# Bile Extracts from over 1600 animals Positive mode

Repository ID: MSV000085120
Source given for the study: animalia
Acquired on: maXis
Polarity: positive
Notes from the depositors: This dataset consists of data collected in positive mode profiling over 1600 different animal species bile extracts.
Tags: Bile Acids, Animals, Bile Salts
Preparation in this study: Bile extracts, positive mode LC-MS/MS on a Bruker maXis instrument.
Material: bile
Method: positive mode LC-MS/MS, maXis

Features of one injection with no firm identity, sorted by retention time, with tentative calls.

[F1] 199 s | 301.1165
BIG PEAKS (>30%): 256.099 [C15H14NO3+ loss of CH3NO], 255.111 [C15H15N2O2+ loss of CH2O2], 241.094, 240.091, 226.075, 213.103 [C13H13N2O+ loss of C3H4O3], 198.079
MID-SIZE PEAKS (10-30%): 227.120 [C14H15N2O+ loss of C2H2O3], 212.097, 211.089 [C13H11N2O+ loss of C3H6O3]
Interpretation: Composition C16H17N2O4+; not identified further. (p = 1.00).
Possible structures for C16H16N2O4 [M+H]+ (probability): C=CC1=C(C)C(=CC2=NC(=O)C(CCC(=O)O)=C2C)NC1=O 14%; CCc1cc(=O)n(C)c2c1C(=O)C1=C(NC(O)C=C1C)C2=O 4%; other 82%

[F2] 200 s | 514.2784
BIG PEAKS (>30%): 460.255 [C26H38NO4S+ loss of 3 H2O], 335.236 [C24H31O+], 208.063 [C7H14NO4S+], 197.132 [C15H17+], 163.112 [C11H15O+], 126.024
MID-SIZE PEAKS (10-30%): 478.260 [C26H40NO5S+ loss of 2 H2O], 353.249, 211.152 [C13H23S+], 159.121 [C9H19S+]
Interpretation: Ion C26H44NO7S+, likely [M+H]+ of C26H43NO7S; structure open. Likely class: Steroids and steroid derivatives. (p = 0.90).
Possible structures for C26H43NO7S [M+H]+ (probability): CC(CCC(=O)NCCS(=O)(=O)O)C1CCC2C3C(=O)C(O)C4CC(O)CCC4(C)C3CCC12C (in silico) 7%; CC(CCC(=O)NCCS(=O)(=O)O)C1CCC2C3C(O)C=C4CC(O)CCC4(C)C3CC(O)C12C (in silico) 3%; CC(CCC(=O)NCCS(=O)(=O)O)C1CCC2C3C(O)CC4CC(=O)CCC4(C)C3C(O)CC12C (in silico) 3%; other 87%

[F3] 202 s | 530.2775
BIG PEAKS (>30%): 478.261, 460.248, 369.242 [C24H33O3+], 351.231 [C24H31O2+], 335.236 [C24H31O+], 333.219 [C24H29O+], 286.109, 208.063 [C7H14NO4S+], 161.096 [C11H13O+], 126.023 [C2H8NO3S+]
Interpretation: Ion C26H44NO8S+, likely [M+H]+ of C26H43NO8S; structure open. Likely class: Steroids and steroid derivatives. (p = 0.74)

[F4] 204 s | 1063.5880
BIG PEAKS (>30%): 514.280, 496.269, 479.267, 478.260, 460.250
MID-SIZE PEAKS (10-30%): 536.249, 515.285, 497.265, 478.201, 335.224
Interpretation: Ion C52H91N2O16S2+, likely [2M+H]+ of C26H45NO8S; structure open. Likely class: Steroids and steroid derivatives. This ion alone may not settle the call. (p = 0.87)

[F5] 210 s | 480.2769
BIG PEAKS (>30%): 337.247, 213.165 [C16H21+], 211.149 [C16H19+], 208.065 [C7H14NO4S+], 197.132 [C15H17+], 185.129, 159.117 [C12H15+], 157.105 [C9H17S+], 145.104 [C8H17S+], 126.024
Interpretation: Composition C26H42NO5S+; not identified further. Likely class: Steroids and steroid derivatives. (p = 0.95)

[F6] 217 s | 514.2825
BIG PEAKS (>30%): 353.245 [C24H33O2+], 351.230 [C24H31O2+], 335.232, 333.222, 307.238, 227.145, 209.133 [C16H17+], 208.064 [C7H14NO4S+], 197.134 [C15H17+], 126.023 [C2H8NO3S+]
Interpretation: Tentative composition C26H44NO7S+. (p = 0.54)

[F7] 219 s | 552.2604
BIG PEAKS (>30%): 534.251 [C26H41NNaO7S+ loss of H2O], 409.234, 148.005
MID-SIZE PEAKS (10-30%): 550.208, 535.256, 516.244, 500.237, 498.224, 410.239, 391.229
Interpretation: Tentative composition C26H43NNaO8S+. Likely class: Steroids and steroid derivatives. (p = 0.52)

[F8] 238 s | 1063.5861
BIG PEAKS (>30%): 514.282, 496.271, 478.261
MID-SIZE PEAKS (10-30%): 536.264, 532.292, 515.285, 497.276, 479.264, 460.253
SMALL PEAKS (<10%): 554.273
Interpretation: Ion C52H91N2O16S2+, likely [2M+H]+ of C26H45NO8S; structure open. This ion alone may not settle the call. (p = 0.75)
